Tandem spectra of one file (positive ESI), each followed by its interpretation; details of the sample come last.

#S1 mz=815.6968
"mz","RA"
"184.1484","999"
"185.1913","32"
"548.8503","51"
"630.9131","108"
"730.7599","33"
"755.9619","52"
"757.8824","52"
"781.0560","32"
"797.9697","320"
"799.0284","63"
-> Best ion formula, uncertain: C47H96N2O6P+. Observed at 78.2 min.

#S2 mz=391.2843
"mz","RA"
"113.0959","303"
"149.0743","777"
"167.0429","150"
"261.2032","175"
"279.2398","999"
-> Best ion formula, uncertain: C24H39O4+. A better scan would help confirm this. Some main peaks are unassigned, so the spectrum may be mixed. Observed at 78.6 min.

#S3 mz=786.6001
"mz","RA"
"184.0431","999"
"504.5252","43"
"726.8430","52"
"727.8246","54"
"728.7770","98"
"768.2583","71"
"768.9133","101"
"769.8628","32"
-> Best ion formula, uncertain: C44H85NO8P+. Estimated probability 0.59. Observed at 79.1 min.

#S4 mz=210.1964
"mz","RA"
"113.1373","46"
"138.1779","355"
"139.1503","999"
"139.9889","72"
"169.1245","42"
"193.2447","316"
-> The ion is C12H24N3+. A better scan would help confirm this. Some main peaks are unassigned, so the spectrum may be mixed. Observed at 78.6 min.

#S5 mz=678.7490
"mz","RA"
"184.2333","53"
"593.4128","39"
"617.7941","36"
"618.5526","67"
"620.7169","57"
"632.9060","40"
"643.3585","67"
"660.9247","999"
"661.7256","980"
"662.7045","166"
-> Reads as inorganic or metal-containing ion. A better scan would help confirm this. Estimated probability 0.66. Observed at 79.8 min.

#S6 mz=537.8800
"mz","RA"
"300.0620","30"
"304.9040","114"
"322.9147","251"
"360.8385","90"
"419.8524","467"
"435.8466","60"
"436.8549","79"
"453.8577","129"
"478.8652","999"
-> Reads as inorganic or metal-containing ion. Estimated probability 0.80. Observed at 78.6 min.

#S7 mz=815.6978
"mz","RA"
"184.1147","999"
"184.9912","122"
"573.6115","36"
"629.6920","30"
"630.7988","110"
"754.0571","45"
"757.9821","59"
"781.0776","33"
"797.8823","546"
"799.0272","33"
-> Best ion formula, uncertain: C47H96N2O6P+. Observed at 79.3 min.

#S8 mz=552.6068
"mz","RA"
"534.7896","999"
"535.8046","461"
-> Best ion formula, uncertain: C37H78NO+. A better scan would help confirm this. Observed at 78.4 min.

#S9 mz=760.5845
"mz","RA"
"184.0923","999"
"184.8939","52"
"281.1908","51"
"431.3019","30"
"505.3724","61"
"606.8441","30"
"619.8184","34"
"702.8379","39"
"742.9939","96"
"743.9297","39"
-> The ion is C42H83NO8P+. A better scan would help confirm this. Some main peaks are unassigned, so the spectrum may be mixed. Observed at 79.0 min.

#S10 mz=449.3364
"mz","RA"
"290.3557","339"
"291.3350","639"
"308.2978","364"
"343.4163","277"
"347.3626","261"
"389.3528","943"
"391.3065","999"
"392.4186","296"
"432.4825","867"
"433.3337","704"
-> Best ion formula, uncertain: C26H45N2O4+. Observed at 78.4 min.

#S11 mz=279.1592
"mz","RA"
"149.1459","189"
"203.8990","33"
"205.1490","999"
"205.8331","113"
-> Best ion formula, uncertain: C16H23O4+. A better scan would help confirm this. Some main peaks are unassigned, so the spectrum may be mixed. Observed at 79.0 min.

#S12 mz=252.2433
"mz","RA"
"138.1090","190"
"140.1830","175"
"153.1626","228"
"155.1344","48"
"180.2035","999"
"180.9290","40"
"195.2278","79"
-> The ion is C15H30N3+. A better scan would help confirm this. Some main peaks are unassigned, so the spectrum may be mixed. Observed at 79.1 min.

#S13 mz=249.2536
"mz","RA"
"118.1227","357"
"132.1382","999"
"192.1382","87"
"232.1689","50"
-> Low-mass fragments fit 132.1382 C7H18NO+, 118.1227 C6H16NO+. Observed at 78.9 min.

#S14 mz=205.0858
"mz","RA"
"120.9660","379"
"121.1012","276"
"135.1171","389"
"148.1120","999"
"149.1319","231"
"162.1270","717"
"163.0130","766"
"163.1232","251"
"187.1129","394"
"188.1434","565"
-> Not annotated. Observed at 79.4 min.

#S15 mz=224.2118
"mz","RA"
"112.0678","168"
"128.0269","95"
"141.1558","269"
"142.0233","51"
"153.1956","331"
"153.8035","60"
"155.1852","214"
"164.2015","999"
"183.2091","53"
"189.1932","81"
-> The ion is C13H26N3+. A better scan would help confirm this. Some main peaks are unassigned, so the spectrum may be mixed. Observed at 78.0 min.

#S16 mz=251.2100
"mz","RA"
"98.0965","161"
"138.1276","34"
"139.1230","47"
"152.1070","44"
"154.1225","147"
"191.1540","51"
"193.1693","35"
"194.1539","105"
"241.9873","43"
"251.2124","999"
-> Formula candidates: C15H27N2O+ (87% of fragment height). If right, neutral C15H26N2O, [M+H]+. Assuming C15H27N2O+: fragments: 194.1539 C12H20NO+, 193.1693 C12H21N2+, 191.1540 C12H19N2+, 154.1225 C9H16NO+, 152.1070 C9H14NO+, 139.1230 C8H15N2+, 138.1276 C9H16N+, 98.0965 C6H12N+. Observed at 79.5 min.

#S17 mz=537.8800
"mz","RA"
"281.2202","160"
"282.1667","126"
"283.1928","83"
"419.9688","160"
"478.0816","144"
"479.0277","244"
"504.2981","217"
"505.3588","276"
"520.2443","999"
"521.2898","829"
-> Reads as inorganic or metal-containing ion. A better scan would help confirm this. Estimated probability 0.78. Observed at 79.6 min.

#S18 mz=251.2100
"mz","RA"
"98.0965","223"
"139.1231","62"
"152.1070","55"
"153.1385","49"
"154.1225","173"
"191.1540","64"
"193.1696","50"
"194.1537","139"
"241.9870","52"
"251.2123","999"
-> Formula candidates: C15H27N2O+ (81% of fragment height). If right, neutral C15H26N2O, [M+H]+. Assuming C15H27N2O+: peaks explained: 194.1537 C12H20NO+, 193.1696 C12H21N2+, 191.1540 C12H19N2+, 154.1225 C9H16NO+, 153.1385 C9H17N2+, 152.1070 C9H14NO+, 139.1231 C8H15N2+, 98.0965 C6H12N+. Observed at 78.2 min.

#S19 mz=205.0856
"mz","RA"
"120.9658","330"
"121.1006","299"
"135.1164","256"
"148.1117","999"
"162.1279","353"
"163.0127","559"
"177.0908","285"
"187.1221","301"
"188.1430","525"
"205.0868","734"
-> Best ion formula, uncertain: C12H13O3+. A better scan would help confirm this. Observed at 78.4 min.

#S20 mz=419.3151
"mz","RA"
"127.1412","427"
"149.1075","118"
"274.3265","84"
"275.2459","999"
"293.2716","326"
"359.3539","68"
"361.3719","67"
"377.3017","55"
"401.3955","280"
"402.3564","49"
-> Best ion formula, uncertain: C26H43O4+. A better scan would help confirm this. Some main peaks are unassigned, so the spectrum may be mixed. Observed at 78.7 min.

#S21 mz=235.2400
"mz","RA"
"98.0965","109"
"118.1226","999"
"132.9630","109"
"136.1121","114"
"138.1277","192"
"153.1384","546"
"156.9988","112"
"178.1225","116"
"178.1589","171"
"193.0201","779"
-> Possibly a dimer of the ion at 118.1226. Observed at 79.4 min.

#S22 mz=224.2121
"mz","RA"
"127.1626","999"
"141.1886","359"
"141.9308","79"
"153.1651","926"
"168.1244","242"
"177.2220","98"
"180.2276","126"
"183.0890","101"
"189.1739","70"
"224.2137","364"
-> The ion is C13H26N3+. A better scan would help confirm this. Some main peaks are unassigned, so the spectrum may be mixed. Observed at 79.0 min.

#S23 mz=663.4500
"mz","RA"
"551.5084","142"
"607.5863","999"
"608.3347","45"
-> The ion is C42H64O4P+. A better scan would help confirm this. Some main peaks are unassigned, so the spectrum may be mixed. Observed at 78.5 min.

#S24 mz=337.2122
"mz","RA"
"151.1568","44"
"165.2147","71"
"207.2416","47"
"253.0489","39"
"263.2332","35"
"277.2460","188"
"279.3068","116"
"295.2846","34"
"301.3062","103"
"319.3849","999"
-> Best ion formula, uncertain: C18H29N2O4+. Some main peaks are unassigned, so the spectrum may be mixed. Observed at 79.3 min.

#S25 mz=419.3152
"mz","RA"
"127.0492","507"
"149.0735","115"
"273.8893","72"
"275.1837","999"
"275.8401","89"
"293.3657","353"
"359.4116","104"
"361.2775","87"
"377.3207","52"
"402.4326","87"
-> Best ion formula, uncertain: C26H43O4+. A better scan would help confirm this. Some main peaks are unassigned, so the spectrum may be mixed. Observed at 79.7 min.

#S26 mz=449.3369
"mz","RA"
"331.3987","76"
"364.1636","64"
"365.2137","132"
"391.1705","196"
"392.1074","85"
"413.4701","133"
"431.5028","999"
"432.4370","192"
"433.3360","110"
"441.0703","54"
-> Best ion formula, uncertain: C26H45N2O4+. A better scan would help confirm this. Some main peaks are unassigned, so the spectrum may be mixed. Observed at 79.5 min.

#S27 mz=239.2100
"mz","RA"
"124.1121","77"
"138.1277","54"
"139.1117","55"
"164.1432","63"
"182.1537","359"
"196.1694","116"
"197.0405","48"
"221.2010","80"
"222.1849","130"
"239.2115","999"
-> Likely formula C14H26N2O ([M+H]+, ion C14H27N2O+). Estimated probability 0.71. Observed at 78.6 min.
Assigned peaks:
  124.1121 C8H14N+ (C6H13NO lost)
  138.1277 C9H16N+ (C5H11NO lost)
  139.1117 C9H15O+ (C5H12N2 lost)
  164.1432 C11H18N+ (C3H9NO lost)
  182.1537 C11H20NO+ (C3H7N lost)
  196.1694 C12H22NO+ (C2H5N lost)
  221.2010 C14H25N2+ (H2O lost)
  222.1849 C14H24NO+ (NH3 lost)
  239.2115 C14H27N2O+ (precursor)

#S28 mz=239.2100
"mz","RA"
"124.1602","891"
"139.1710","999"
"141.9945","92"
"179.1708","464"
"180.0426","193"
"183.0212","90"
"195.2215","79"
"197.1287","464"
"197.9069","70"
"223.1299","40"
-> The ion is C14H27N2O+. A better scan would help confirm this. Some main peaks are unassigned, so the spectrum may be mixed. Observed at 79.6 min.

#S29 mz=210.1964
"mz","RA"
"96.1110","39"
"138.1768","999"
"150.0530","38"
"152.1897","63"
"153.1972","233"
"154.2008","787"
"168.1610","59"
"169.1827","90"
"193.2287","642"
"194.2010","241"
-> The ion is C12H24N3+. A better scan would help confirm this. Some main peaks are unassigned, so the spectrum may be mixed. Observed at 79.7 min.

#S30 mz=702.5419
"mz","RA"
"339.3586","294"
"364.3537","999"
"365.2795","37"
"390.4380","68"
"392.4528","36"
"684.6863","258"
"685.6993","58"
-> The ion is C39H77NO7P+. A better scan would help confirm this. Some main peaks are unassigned, so the spectrum may be mixed. Observed at 78.3 min.

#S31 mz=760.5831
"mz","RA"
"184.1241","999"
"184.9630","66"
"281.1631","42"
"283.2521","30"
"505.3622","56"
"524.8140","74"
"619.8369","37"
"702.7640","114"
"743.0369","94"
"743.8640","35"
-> Tentatively CCCCCCCCCCCCCCCC(=O)NCCOP(=O)(O)OCC(COC=CCCCCCCCCC(C)C)OC(=O)CCCCCCC or a related isomer (C42H82NO8P, [M+H]+). Estimated probability 0.50. Observed at 78.0 min.

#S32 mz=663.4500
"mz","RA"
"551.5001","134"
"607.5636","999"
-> The ion is C42H64O4P+. A better scan would help confirm this. Some main peaks are unassigned, so the spectrum may be mixed. Observed at 79.5 min.

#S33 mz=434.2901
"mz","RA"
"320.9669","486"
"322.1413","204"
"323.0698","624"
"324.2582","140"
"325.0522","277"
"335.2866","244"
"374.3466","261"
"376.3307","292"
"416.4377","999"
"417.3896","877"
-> Best ion formula, uncertain: C25H40NO5+. Some main peaks are unassigned, so the spectrum may be mixed. Observed at 78.5 min.

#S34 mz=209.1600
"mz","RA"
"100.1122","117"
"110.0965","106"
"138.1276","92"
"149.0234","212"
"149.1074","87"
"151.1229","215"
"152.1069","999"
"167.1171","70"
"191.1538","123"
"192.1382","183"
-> Not annotated. Observed at 78.8 min.

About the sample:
Sample origin: Homo sapiens
Mass spectrometer: LTQ Orbitrap Velos
Time: 24 h
Treatment: icMERS-CoV infection
Method: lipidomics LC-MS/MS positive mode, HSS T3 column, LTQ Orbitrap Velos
Material: primary human airway epithelial cells
Data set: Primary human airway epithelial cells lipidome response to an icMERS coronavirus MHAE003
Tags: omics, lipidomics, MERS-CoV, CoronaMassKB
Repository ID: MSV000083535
